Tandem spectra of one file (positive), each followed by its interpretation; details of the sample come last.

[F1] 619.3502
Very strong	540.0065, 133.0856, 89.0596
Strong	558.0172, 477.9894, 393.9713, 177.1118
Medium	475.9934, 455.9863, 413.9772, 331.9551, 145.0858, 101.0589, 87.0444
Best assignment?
Low-mass fragments fit 145.0858 C7H13O3+, 133.0856 C6H13O3+, 89.0596 C4H9O2+, 87.0444 C4H7O2+. Eluted at 4.1 min.

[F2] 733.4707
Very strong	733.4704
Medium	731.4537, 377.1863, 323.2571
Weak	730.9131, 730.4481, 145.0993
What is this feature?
Ranked ion formulas (unconfirmed): C36H70NaO13+ 0.10. Eluted at 5.7 min.

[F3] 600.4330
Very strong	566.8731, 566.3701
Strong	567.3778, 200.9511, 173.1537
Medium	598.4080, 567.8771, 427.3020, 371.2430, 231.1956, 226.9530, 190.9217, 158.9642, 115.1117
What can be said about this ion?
Low-mass fragments fit 173.1537 C10H21O2+, 115.1117 C7H15O+. Eluted at 9.4 min.

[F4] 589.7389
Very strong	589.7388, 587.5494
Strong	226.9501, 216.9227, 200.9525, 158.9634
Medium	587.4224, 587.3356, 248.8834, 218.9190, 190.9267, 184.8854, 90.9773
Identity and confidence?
Reads as inorganic or metal-containing ion. (p = 0.80). Eluted at 11.1 min.

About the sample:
Source given for the study: Marine Sediment
Mass spectrometer: impact
Study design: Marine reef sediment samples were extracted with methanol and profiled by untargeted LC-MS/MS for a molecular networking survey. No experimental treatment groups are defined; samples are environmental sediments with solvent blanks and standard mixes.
Run details: method: C18 RP-UHPLC, positive mode, Bruker maXis Impact; extract: 50% methanol; material: marine reef sediment
Title: SEED Sediment Samples Dec 2018
Tags: Marine Sediment, Reef, Soil
Accession: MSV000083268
